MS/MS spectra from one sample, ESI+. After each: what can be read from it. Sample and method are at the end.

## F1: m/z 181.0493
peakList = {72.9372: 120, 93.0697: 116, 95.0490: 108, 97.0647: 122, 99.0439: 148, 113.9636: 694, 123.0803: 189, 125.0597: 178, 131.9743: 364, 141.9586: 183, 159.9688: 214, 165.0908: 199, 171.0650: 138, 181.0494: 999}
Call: Composition C9H9O4+; not identified further. Some main peaks are unassigned, so the spectrum may be mixed. Eluted at 1.6 min.

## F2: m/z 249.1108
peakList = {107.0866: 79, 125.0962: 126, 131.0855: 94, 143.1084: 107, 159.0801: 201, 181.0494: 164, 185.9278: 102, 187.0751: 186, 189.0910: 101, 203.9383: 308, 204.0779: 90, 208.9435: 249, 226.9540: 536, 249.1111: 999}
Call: Best ion formula, uncertain: C14H17O4+. Eluted at 1.6 min.

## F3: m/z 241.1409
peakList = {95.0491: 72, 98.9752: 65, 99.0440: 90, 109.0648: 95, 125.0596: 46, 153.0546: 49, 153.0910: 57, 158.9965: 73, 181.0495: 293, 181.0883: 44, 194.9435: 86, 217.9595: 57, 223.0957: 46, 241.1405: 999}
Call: No confident formula. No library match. Eluted at 1.6 min.

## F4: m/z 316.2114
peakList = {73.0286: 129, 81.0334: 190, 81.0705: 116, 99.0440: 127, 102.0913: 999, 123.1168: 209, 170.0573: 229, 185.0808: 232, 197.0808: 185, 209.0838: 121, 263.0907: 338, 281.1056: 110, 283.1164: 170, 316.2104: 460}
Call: Best ion formula, uncertain: C16H30NO5+. This scan alone may not settle the call. Eluted at 1.6 min.
Peaks: 73.0286 C3H5O2+; 81.0334 C5H5O+; 81.0705 C6H9+; 99.0440 C5H7O2+; 102.0913 C5H12NO+; 123.1168 C9H15+; 185.0808 C9H13O4+; 316.2104 C16H30NO5+ (precursor)

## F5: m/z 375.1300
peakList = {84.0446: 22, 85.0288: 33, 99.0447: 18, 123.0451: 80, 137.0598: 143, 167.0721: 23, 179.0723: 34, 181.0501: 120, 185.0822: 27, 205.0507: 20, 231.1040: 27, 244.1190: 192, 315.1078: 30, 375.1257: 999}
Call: Precursor loses C2H4O2 to 315.1078. By mass alone: 85.0288 C4H5O2+, 84.0446 C4H6NO+. Candidate ion formulas, none certain: C15H24N2O7P+ (97% of fragment height); C17H19N4O6+ (96% of fragment height). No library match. Eluted at 1.6 min.

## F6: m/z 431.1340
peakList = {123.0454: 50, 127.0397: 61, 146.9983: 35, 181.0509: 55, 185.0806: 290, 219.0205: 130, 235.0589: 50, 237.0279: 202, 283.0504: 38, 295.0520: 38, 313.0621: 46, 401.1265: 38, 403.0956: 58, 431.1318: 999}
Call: Precursor loses CH2O to 401.1265. No confident formula. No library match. Eluted at 1.6 min.

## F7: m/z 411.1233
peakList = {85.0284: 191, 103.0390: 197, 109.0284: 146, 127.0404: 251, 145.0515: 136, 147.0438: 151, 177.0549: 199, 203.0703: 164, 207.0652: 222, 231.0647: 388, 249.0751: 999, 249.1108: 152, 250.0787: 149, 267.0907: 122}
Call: By mass alone: 103.0390 C4H7O3+, 85.0284 C4H5O2+. No confident formula. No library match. Eluted at 1.6 min.

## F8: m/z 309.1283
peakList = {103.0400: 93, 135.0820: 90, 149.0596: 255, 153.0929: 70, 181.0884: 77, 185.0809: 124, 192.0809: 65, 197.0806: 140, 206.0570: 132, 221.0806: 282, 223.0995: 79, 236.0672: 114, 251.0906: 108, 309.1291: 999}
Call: No confident formula. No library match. Eluted at 1.6 min.

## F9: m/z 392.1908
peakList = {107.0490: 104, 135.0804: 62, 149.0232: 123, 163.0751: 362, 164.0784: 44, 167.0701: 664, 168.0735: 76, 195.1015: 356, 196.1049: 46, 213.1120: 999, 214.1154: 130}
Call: [M+NH4]+ of C17H26O9; a weak lead is Dihydrosyringin, COc1cc(CCCO)cc(OC)c1OC1OC(CO)C(O)C(O)C1O or something close to it. Eluted at 1.7 min.
Peaks: 107.0490 C7H7O+; 149.0232 C8H5O3+; 163.0751 C10H11O2+; 167.0701 C9H11O3+; 195.1015 C11H15O3+; 213.1120 C11H17O4+
Possible structures for C17H26O9 [M+NH4]+ (probability): Dihydrosyringin, COc1cc(CCCO)cc(OC)c1OC1OC(CO)C(O)C(O)C1O (0.62); not listed (0.38)

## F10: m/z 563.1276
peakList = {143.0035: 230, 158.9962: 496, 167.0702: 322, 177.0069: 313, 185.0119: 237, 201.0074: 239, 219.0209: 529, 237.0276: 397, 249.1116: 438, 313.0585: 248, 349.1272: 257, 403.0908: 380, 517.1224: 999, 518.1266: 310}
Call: Precursor loses CH2O2 to 517.1224. Candidate ion formulas, none certain: C19H33O15P2+ (100% of fragment height). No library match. Eluted at 1.7 min.

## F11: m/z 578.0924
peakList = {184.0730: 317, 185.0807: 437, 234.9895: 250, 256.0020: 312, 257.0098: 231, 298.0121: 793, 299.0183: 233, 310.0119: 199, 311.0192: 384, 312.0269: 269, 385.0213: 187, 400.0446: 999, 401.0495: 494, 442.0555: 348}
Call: Candidate ion formulas, none certain: C28H20NO13+ (95% of fragment height); C25H24NO13S+ (100% of fragment height). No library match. Eluted at 1.7 min.

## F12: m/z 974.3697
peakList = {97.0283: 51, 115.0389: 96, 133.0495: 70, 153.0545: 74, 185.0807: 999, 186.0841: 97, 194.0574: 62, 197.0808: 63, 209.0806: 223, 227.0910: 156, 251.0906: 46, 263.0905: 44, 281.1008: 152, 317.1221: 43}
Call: Best ion formula, uncertain: C40H64NO26+. Eluted at 1.7 min.
Peaks: 97.0283 C5H5O2+; 115.0389 C5H7O3+; 133.0495 C5H9O4+; 153.0545 C8H9O3+; 185.0807 C9H13O4+; 197.0808 C10H13O4+; 209.0806 C11H13O4+; 227.0910 C11H15O5+; 251.0906 C13H15O5+; 263.0905 C14H15O5+; 281.1008 C14H17O6+; 317.1221 C14H21O8+

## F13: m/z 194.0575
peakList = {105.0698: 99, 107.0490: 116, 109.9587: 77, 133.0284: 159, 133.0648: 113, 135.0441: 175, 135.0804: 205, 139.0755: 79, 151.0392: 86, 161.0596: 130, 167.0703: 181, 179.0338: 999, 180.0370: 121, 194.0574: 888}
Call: Probably not a sample metabolite as such: calcium adduct ion, CaC5H13N3ONa+. Eluted at 1.7 min.

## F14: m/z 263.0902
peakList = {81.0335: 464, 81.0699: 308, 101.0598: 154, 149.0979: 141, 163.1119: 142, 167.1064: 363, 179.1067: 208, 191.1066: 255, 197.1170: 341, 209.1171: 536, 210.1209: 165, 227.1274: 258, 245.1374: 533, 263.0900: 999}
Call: By mass alone: 81.0699 C6H9+. No confident formula. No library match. Eluted at 1.7 min.

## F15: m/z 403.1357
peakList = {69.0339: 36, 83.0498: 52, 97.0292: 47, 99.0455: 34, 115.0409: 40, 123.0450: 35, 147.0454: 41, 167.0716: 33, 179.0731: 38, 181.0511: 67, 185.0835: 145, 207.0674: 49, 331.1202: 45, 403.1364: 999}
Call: Best ion formula, uncertain: C19H24NaO8+. Another ion of the same compound would help confirm this. Eluted at 1.7 min.

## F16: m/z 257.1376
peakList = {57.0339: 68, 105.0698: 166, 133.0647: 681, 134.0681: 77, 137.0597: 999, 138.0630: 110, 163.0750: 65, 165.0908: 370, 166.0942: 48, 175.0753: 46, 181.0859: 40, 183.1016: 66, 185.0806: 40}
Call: Tentatively 2-[4-(3-Hydroxypropyl)-2-methoxyphenoxy]-1,3-propanediol, COc1cc(CCCO)ccc1OC(CO)CO (C13H20O5, [M+H]+). Eluted at 1.7 min.
Peaks: 57.0339 C3H5O+; 105.0698 C8H9+; 133.0647 C9H9O+; 137.0597 C8H9O2+; 163.0750 C10H11O2+; 165.0908 C10H13O2+; 175.0753 C11H11O2+; 181.0859 C10H13O3+; 183.1016 C10H15O3+; 185.0806 C9H13O4+
Possible structures for C13H20O5 [M+H]+ (probability): 2-[4-(3-Hydroxypropyl)-2-methoxyphenoxy]-1,3-propanediol, COc1cc(CCCO)ccc1OC(CO)CO (0.64); not listed (0.36)

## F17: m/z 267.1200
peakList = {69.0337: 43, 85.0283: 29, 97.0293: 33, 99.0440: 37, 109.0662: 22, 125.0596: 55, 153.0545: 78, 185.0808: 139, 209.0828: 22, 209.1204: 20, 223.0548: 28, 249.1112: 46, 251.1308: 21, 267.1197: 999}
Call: Likely formula C12H20O5 ([M+Na]+, ion C12H20NaO5+). This scan alone may not settle the call. Eluted at 1.7 min.
Peaks: 69.0337 C4H5O+; 85.0283 C4H5O2+; 97.0293 C5H5O2+; 99.0440 C5H7O2+; 109.0662 C7H9O+; 125.0596 C7H9O2+; 153.0545 C8H9O3+; 185.0808 C9H13O4+; 249.1112 C12H18NaO4+; 267.1197 C12H20NaO5+ (precursor)

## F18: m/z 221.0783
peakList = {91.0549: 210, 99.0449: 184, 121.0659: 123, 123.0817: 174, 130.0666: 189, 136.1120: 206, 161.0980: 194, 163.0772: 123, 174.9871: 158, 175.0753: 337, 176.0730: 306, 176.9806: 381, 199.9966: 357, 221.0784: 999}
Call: Composition C10H14NaO4+; not identified further. This scan alone may not settle the call. Eluted at 1.7 min.

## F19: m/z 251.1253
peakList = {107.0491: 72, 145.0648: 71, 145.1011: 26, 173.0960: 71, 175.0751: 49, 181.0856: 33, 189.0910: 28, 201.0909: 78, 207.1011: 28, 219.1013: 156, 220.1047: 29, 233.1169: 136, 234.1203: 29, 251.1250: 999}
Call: Composition C12H20NaO4+; not identified further. Another ion of the same compound would help confirm this. Eluted at 1.8 min.

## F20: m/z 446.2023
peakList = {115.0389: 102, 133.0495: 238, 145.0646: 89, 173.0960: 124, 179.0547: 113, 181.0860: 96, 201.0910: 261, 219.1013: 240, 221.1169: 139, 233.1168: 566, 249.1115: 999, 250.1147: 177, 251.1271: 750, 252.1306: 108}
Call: Likely formula C20H28O10 ([M+NH4]+, ion C20H32NO10+). Eluted at 1.8 min.
Peaks: 115.0389 C5H7O3+; 133.0495 C5H9O4+; 145.0646 C10H9O+; 173.0960 C12H13O+; 179.0547 C6H11O6+; 181.0860 C10H13O3+; 201.0910 C13H13O2+; 219.1013 C13H15O3+; 221.1169 C13H17O3+; 233.1168 C14H17O3+; 249.1115 C14H17O4+; 251.1271 C14H19O4+

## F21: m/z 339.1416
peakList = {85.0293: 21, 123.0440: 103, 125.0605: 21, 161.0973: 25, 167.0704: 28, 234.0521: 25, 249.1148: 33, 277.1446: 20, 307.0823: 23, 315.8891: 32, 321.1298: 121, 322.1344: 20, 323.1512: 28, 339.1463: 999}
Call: Precursor loses H2O to 321.1298. By mass alone: 125.0605 C7H9O2+, 85.0293 C4H5O2+. Candidate ion formulas, none certain: C16H20N4NaO3+ (81% of fragment height). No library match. Eluted at 1.8 min.

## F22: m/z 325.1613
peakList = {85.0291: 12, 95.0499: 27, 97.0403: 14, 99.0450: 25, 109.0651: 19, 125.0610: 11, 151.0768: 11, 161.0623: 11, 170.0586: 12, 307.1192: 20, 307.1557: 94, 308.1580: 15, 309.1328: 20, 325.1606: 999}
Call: Likely formula C15H26O6 ([M+Na]+, ion C15H26NaO6+). This scan alone may not settle the call. Eluted at 1.8 min.
Peaks: 85.0291 C4H5O2+; 95.0499 C6H7O+; 99.0450 C5H7O2+; 109.0651 C7H9O+; 125.0610 C7H9O2+; 309.1328 C14H22NaO6+; 325.1606 C15H26NaO6+ (precursor)

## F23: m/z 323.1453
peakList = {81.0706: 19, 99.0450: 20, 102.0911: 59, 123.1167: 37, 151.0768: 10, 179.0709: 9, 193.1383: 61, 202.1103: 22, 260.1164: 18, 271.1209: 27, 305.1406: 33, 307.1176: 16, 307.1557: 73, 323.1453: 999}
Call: Best ion formula, uncertain: C15H24NaO6+. Another ion of the same compound would help confirm this. Eluted at 1.8 min.

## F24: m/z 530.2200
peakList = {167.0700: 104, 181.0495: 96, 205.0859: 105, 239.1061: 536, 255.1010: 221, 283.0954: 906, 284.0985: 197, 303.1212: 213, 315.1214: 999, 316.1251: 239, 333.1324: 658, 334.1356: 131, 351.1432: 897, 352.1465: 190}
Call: Best ion formula, uncertain: C24H36NO12+. Eluted at 1.8 min.
Peaks: 167.0700 C9H11O3+; 181.0495 C9H9O4+; 205.0859 C12H13O3+; 239.1061 C16H15O2+; 255.1010 C16H15O3+; 283.0954 C17H15O4+; 303.1212 C17H19O5+; 333.1324 C18H21O6+; 351.1432 C18H23O7+

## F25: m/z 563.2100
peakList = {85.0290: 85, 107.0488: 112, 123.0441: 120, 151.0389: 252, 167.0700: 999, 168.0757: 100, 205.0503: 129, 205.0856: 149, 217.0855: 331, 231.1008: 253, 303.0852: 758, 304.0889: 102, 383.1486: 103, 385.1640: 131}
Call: Best ion formula, uncertain: C28H35O12+. Eluted at 1.8 min.
Peaks: 85.0290 C4H5O2+; 107.0488 C7H7O+; 123.0441 C7H7O2+; 151.0389 C8H7O3+; 167.0700 C9H11O3+; 205.0503 C11H9O4+; 205.0856 C12H13O3+; 217.0855 C13H13O3+; 231.1008 C14H15O3+; 303.0852 C16H15O6+; 383.1486 C22H23O6+; 385.1640 C22H25O6+

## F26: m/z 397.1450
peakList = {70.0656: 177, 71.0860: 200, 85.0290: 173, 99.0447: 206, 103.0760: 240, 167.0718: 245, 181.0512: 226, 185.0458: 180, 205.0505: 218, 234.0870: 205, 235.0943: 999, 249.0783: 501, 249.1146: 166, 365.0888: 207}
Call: Precursor loses C6H10O5 to 235.0943. By mass alone: 85.0290 C4H5O2+, 71.0860 C5H11+, 70.0656 C4H8N+. Often a marker: 70.0656 (proline immonium); isomers are possible. No confident formula. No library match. Eluted at 1.8 min.

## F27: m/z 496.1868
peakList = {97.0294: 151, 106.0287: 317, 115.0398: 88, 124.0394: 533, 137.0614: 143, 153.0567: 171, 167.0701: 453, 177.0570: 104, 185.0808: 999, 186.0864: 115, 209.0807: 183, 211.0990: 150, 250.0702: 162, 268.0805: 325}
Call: By mass alone: 97.0294 C5H5O2+. No confident formula. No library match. Eluted at 1.9 min.

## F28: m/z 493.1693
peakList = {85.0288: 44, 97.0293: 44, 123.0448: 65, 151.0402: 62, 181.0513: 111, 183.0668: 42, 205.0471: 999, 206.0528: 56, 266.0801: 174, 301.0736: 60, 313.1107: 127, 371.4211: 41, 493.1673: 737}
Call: Likely formula C22H30O11 ([M+Na]+, ion C22H30NaO11+). This scan alone may not settle the call. Eluted at 1.9 min.
Peaks: 85.0288 C4H5O2+; 97.0293 C5H5O2+; 123.0448 C7H7O2+; 151.0402 C8H7O3+; 205.0471 C9H10NaO4+; 301.0736 C9H17O11+; 313.1107 C11H21O10+; 493.1673 C22H30NaO11+ (precursor)
Possible structures for C22H30O11 [M+Na]+ (probability): COc1cc(C(O)C(CO)Oc2c(OC)cc(C(O)C(O)CO)cc2OC)cc(OC)c1O (in silico) (0.15); not listed (0.85)

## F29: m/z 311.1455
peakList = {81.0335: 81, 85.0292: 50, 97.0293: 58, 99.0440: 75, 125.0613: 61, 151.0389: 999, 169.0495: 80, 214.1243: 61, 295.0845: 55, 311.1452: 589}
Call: Likely formula C14H24O6 ([M+Na]+, ion C14H24NaO6+). Eluted at 1.9 min.
Peaks: 81.0335 C5H5O+; 85.0292 C4H5O2+; 97.0293 C5H5O2+; 99.0440 C5H7O2+; 151.0389 C8H7O3+; 169.0495 C8H9O4+; 311.1452 C14H24NaO6+ (precursor)

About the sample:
Organism or sample type: Homo sapiens
Acquired on: Q Exactive
Preparation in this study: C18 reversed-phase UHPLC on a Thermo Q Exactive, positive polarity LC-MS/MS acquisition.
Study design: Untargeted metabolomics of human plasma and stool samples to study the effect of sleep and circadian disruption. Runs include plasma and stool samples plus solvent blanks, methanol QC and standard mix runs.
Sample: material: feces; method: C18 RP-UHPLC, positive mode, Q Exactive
Data set: ONR HumanStudy
